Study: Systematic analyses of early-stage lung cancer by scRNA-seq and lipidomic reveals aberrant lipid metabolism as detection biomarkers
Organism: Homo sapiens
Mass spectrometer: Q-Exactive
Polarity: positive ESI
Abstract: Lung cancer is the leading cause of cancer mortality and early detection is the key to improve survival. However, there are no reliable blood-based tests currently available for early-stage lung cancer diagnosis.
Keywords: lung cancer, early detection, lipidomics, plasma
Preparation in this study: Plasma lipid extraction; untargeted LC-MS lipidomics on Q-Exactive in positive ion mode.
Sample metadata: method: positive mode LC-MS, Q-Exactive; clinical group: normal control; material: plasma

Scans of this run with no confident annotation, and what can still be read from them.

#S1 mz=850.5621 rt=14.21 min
59.0614 10
69.0708 4 C5H9+
81.0708 7 C6H9+
86.0972 22 C5H12N+
95.0862 9 C7H11+
105.0706 4 C8H9+
107.0861 5 C8H11+
109.1019 5 C8H13+
125.0004 10
146.9823 7 C2H5NaO4P+
159.1171 7 C12H15+
184.0739 100
277.2171 6
367.3365 17
381.1963 7
385.3475 10
403.3143 10
413.2231 5 C23H35NaO3P+
Call: Tentative composition C45H82NNaO10P+. Another ion of the same compound would help confirm this.

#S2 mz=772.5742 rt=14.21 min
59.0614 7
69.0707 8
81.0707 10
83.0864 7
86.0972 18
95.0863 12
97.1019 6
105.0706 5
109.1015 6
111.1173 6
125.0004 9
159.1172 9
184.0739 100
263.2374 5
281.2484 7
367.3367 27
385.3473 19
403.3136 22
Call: Fragments with one fitting formula: 111.1173 C8H15+, 109.1015 C8H13+, 105.0706 C8H9+, 97.1019 C7H13+, 95.0863 C7H11+, 86.0972 C5H12N+, 83.0864 C6H11+, 81.0707 C6H9+, 69.0707 C5H9+, 59.0614 C2H7N2+.

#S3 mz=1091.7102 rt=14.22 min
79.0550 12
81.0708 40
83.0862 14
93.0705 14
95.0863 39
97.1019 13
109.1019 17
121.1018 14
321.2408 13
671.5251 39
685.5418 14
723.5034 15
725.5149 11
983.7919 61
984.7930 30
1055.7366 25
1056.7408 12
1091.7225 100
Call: Neutral losses: HCl to 1055.7366. Fragments with one fitting formula: 121.1018 C9H13+, 109.1019 C8H13+, 97.1019 C7H13+, 95.0863 C7H11+, 93.0705 C7H9+, 83.0862 C6H11+, 81.0708 C6H9+, 79.0550 C6H7+.

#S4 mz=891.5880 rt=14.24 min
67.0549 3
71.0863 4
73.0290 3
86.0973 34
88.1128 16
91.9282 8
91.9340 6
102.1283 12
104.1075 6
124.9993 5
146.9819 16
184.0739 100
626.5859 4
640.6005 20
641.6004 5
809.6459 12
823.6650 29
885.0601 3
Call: Fragments with one fitting formula: 104.1075 C5H14NO+, 102.1283 C6H16N+, 88.1128 C5H14N+, 86.0973 C5H12N+.

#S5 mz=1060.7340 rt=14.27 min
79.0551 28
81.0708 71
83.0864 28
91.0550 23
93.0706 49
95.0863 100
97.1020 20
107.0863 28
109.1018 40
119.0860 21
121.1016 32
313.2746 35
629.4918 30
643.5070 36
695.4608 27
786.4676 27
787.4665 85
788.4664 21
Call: Fragments with one fitting formula: 121.1016 C9H13+, 119.0860 C9H11+, 109.1018 C8H13+, 107.0863 C8H11+, 97.1020 C7H13+, 95.0863 C7H11+, 93.0706 C7H9+, 91.0550 C7H7+, 83.0864 C6H11+, 81.0708 C6H9+, 79.0551 C6H7+. Possible markers: 91.0550 (benzyl or tropylium).

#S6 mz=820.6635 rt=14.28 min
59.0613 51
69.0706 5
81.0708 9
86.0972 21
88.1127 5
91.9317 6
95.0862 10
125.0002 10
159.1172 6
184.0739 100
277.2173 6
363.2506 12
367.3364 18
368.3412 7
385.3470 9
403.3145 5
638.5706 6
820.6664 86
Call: Fragments with one fitting formula: 95.0862 C7H11+, 88.1127 C5H14N+, 86.0972 C5H12N+, 81.0708 C6H9+, 59.0613 C2H7N2+.

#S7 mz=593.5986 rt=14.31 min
309.3272 23 C20H41N2+
310.3108 100 C20H40NO+
311.3145 14
327.3376 13 C20H43N2O+
593.5993 27 C38H77N2O2+ (precursor)
Call: Likely CCCCCCCCCCCCCCCCCC(=O)NCCNC(=O)CCCCCCCCCCCCCCCCC or a close isomer (C38H76N2O2, [M+H]+). Likely class: Fatty Acyls.
Candidates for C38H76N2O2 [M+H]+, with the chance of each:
  0.75 CCCCCCCCCCCCCCCCCC(=O)NCCNC(=O)CCCCCCCCCCCCCCCCC
  0.25 none of these

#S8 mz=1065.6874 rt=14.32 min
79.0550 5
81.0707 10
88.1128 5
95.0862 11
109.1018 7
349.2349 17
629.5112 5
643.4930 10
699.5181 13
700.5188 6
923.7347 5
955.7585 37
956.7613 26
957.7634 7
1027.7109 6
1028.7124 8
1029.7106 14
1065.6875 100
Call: Neutral losses: HCl to 1029.7106. Fragments with one fitting formula: 109.1018 C8H13+, 95.0862 C7H11+, 88.1128 C5H14N+, 81.0707 C6H9+, 79.0550 C6H7+.

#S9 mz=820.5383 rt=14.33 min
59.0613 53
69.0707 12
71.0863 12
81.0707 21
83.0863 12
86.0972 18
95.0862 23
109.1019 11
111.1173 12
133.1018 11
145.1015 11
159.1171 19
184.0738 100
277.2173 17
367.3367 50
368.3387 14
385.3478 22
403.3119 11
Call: Fragments with one fitting formula: 145.1015 C11H13+, 133.1018 C10H13+, 111.1173 C8H15+, 109.1019 C8H13+, 95.0862 C7H11+, 86.0972 C5H12N+, 83.0863 C6H11+, 81.0707 C6H9+, 71.0863 C5H11+, 69.0707 C5H9+, 59.0613 C2H7N2+.

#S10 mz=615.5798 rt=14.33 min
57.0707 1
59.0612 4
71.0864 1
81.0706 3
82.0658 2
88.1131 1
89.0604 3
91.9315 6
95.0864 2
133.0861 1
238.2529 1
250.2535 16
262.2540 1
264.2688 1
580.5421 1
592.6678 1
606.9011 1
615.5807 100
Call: Tentative composition C37H76NO5+. What was isolated is the M+1 isotope of that ion.

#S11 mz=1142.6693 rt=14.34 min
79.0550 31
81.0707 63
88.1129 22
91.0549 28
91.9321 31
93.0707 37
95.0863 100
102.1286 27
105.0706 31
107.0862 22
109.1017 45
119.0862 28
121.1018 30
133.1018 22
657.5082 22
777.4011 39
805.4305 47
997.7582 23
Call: Fragments with one fitting formula: 133.1018 C10H13+, 121.1018 C9H13+, 119.0862 C9H11+, 109.1017 C8H13+, 107.0862 C8H11+, 105.0706 C8H9+, 102.1286 C6H16N+, 95.0863 C7H11+, 93.0707 C7H9+, 91.0549 C7H7+, 88.1129 C5H14N+, 81.0707 C6H9+, 79.0550 C6H7+. Possible markers: 91.0549 (benzyl or tropylium).

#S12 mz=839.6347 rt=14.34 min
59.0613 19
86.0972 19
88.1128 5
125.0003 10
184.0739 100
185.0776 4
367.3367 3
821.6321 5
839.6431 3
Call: Fragments with one fitting formula: 88.1128 C5H14N+, 86.0972 C5H12N+, 59.0613 C2H7N2+.

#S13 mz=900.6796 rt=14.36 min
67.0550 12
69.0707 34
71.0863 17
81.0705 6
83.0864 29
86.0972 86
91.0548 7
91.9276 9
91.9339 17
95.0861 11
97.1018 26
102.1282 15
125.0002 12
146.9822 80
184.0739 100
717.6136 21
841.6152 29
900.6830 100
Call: Neutral losses: C3H9N to 841.6152. Fragments with one fitting formula: 102.1282 C6H16N+, 97.1018 C7H13+, 95.0861 C7H11+, 91.0548 C7H7+, 86.0972 C5H12N+, 83.0864 C6H11+, 81.0705 C6H9+, 71.0863 C5H11+, 69.0707 C5H9+, 67.0550 C5H7+.

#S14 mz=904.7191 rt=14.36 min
86.0972 20 C5H12N+
91.9301 4
125.0002 12 C2H6O4P+
146.9821 3
184.0739 100 C5H15NO4P+
185.0772 6
652.5987 3
836.6765 4
904.7154 11 C54H99NO7P+ (precursor)
Call: C54H99NO7P+; most likely C54H98NO7P as [M+H]+. No structure assigned.

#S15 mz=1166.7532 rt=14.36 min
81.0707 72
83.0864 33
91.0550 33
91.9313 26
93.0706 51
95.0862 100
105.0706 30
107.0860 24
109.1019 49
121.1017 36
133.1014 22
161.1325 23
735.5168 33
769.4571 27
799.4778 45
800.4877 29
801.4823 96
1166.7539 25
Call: Fragments with one fitting formula: 121.1017 C9H13+, 109.1019 C8H13+, 107.0860 C8H11+, 105.0706 C8H9+, 95.0862 C7H11+, 93.0706 C7H9+, 91.0550 C7H7+, 83.0864 C6H11+, 81.0707 C6H9+. Possible markers: 91.0550 (benzyl or tropylium).

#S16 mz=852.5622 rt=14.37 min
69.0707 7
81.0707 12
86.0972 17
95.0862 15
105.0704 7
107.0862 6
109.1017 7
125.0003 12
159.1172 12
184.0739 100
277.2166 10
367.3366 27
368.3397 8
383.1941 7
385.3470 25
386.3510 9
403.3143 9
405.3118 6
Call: Fragments with one fitting formula: 109.1017 C8H13+, 107.0862 C8H11+, 105.0704 C8H9+, 95.0862 C7H11+, 86.0972 C5H12N+, 81.0707 C6H9+, 69.0707 C5H9+.

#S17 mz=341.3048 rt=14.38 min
55.0550 3 C4H7+
57.0344 9 C3H5O+
57.0708 28 C4H9+
67.0551 5 C5H7+
69.0708 7 C5H9+
71.0864 26 C5H11+
81.0706 12 C6H9+
83.0863 6 C6H11+
85.1020 18 C6H13+
91.9290 2
95.0862 15 C7H11+
97.1020 6 C7H13+
109.1018 6 C8H13+
111.1171 2 C8H15+
123.1170 2 C9H15+
285.2796 2 C18H37O2+
301.1418 28
341.3056 100 C21H41O3+ (precursor)
Call: Tentative composition C21H41O3+. Possibly formed in the source.

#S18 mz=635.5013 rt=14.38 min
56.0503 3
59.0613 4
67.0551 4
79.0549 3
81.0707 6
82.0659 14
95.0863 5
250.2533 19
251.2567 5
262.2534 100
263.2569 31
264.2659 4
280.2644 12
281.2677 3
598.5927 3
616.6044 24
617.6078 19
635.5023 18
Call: Ion formula C37H72KO5+; adduct and structure open. Another ion of the same compound would help confirm this. Some main peaks are unassigned, so the spectrum may be mixed.

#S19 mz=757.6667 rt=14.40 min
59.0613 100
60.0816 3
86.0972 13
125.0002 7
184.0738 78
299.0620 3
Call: Fragments with one fitting formula: 86.0972 C5H12N+, 59.0613 C2H7N2+.

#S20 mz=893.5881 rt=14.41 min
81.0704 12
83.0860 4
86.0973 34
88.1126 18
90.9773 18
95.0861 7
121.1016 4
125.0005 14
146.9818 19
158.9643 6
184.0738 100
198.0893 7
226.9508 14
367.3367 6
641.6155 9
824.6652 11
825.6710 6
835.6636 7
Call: Fragments with one fitting formula: 95.0861 C7H11+, 88.1126 C5H14N+, 86.0973 C5H12N+, 81.0704 C6H9+.

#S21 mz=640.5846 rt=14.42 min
57.0708 20 C4H9+
67.0551 15 C5H7+
69.0708 21 C5H9+
71.0864 23 C5H11+
81.0707 25 C6H9+
83.0863 21 C6H11+
85.1020 16 C6H13+
95.0863 31 C7H11+
97.1020 17 C7H13+
109.1018 16 C8H13+
111.1174 7 C8H15+
121.1017 10 C9H13+
132.1387 20
135.1172 7 C10H15+
339.2901 34 C21H39O3+
341.3058 42 C21H41O3+
605.5517 100 C39H73O4+
606.5551 33
Call: Tentative composition C39H78NO5+. Likely class: Glycerolipids.

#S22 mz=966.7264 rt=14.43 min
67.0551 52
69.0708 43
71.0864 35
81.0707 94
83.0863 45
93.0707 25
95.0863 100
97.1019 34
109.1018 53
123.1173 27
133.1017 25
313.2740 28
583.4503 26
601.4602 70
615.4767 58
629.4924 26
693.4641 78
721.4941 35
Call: Fragments with one fitting formula: 133.1017 C10H13+, 123.1173 C9H15+, 109.1018 C8H13+, 97.1019 C7H13+, 95.0863 C7H11+, 93.0707 C7H9+, 83.0863 C6H11+, 81.0707 C6H9+, 71.0864 C5H11+, 69.0708 C5H9+, 67.0551 C5H7+.

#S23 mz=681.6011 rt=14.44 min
57.0708 24 C4H9+
59.0613 17
67.0551 10 C5H7+
69.0708 10 C5H9+
71.0864 30 C5H11+
81.0707 20 C6H9+
83.0863 14 C6H11+
84.9120 100
85.1019 16 C6H13+
88.1129 14
95.0862 25 C7H11+
97.1019 11 C7H13+
109.1018 15 C8H13+
123.1174 7 C9H15+
267.2686 11 C18H35O+
341.3056 42 C21H41O3+
415.3435 7 C24H47O5+
681.6042 26 C42H81O6+ (precursor)
Call: Tentative composition C42H81O6+.

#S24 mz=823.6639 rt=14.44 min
59.0613 100 C2H7N2+
71.0739 11
81.0708 10 C6H9+
86.0972 72 C5H12N+
90.9774 37
95.0865 9 C7H11+
146.9822 49
158.9647 14
184.0739 85
226.9520 15
367.3362 15
385.3487 11
421.1876 13
640.6013 72
641.6061 19
764.5948 36 C43H84NNaO6P+
765.5980 9
823.6678 95 C46H93N2NaO6P+ (precursor)
Call: Tentative composition C46H93N2NaO6P+.

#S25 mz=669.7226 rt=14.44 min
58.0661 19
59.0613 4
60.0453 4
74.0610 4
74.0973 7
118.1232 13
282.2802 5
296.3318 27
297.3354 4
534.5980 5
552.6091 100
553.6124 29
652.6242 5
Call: Fragments with one fitting formula: 118.1232 C6H16NO+, 74.0973 C4H12N+, 58.0661 C3H8N+.
